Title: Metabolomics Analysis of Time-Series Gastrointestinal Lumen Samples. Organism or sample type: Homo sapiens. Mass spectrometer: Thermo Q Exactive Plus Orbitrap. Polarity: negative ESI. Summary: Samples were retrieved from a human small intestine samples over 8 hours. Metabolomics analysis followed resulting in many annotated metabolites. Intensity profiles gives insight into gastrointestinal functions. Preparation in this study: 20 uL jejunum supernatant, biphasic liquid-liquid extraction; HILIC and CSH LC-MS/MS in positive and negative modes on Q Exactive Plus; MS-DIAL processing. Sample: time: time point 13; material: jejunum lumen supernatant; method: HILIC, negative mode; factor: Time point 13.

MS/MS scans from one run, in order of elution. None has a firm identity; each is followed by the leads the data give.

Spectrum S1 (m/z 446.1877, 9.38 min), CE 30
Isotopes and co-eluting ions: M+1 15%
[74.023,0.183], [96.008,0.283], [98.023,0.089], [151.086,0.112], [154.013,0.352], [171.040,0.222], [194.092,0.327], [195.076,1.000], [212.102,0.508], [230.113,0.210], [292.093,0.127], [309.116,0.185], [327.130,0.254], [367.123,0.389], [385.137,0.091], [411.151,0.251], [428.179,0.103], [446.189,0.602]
Small ions: 154.013 C6H4NO4-, 74.023 C2H4NO2-. Often a marker: 74.023 (glycinate); isomers are possible. Ranked ion formulas (unconfirmed): C22H28N3O7- 0.12. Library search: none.

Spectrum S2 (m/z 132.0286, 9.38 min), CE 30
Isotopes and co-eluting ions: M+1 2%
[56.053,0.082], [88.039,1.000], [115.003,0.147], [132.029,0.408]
Precursor loses NH3 to 115.003, CO2 to 88.039. Best ion formula, uncertain: C4H6NO4-. Estimated probability 0.52.
Chance of each structure for C4H7NO4 [M-H]-: Aspartic acid, NC(CC(=O)O)C(=O)O, p=47%; not listed, p=53%

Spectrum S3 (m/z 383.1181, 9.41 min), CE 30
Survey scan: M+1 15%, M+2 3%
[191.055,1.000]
Best ion formula, uncertain: C14H23O12-. Estimated probability 0.86.

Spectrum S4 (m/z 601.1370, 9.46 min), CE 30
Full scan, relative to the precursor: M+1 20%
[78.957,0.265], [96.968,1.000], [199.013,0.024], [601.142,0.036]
Best ion formula, uncertain: C23H30NaO17-. Another ion of the same compound would help confirm this. Much of the strong signal is not assigned to this ion.

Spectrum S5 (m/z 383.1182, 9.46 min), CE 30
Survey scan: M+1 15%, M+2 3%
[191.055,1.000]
Best ion formula, uncertain: C14H23O12-. Estimated probability 0.86.

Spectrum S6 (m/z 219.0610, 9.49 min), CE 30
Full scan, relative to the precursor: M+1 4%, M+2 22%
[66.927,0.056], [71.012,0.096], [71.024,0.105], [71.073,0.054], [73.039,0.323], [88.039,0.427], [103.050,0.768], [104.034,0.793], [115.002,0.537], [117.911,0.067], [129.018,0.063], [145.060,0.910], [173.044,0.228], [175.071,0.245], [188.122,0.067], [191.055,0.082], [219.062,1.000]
Precursor loses CO2 to 175.071, C2H2O3 to 145.060. Small ions: 115.002 C4H3O4-, 104.034 C3H6NO3-, 88.039 C3H6NO2-, 73.039 C2H5N2O-, 71.024 C2H3N2O-, 71.012 C3H3O2-. Ranked ion formulas (unconfirmed): C7H11N2O6- 0.87. Top candidate: [M-H]- of C7H12N2O6. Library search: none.

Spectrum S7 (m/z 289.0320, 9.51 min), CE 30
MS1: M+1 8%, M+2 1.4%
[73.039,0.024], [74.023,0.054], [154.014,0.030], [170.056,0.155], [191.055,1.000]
Precursor loses H3PO4 to 191.055. Best ion formula, uncertain: C7H14O10P-. Estimated probability 0.61.
Chance of each structure for C7H15O10P [M-H]-: O=C(O)C(O)CC(O)C(O)C(O)COP(=O)(O)O (in silico), p=9%; O=C(O)CC(O)C(O)C(O)C(O)COP(=O)(O)O (in silico), p=4%; not listed, p=87%

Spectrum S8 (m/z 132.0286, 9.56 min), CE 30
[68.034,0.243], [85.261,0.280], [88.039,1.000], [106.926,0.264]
Precursor loses CO2 to 88.039. Best ion formula, uncertain: C4H6NO4-. Estimated probability 0.51.
Chance of each structure for C4H7NO4 [M-H]-: Aspartic acid, NC(CC(=O)O)C(=O)O, p=34%; not listed, p=66%
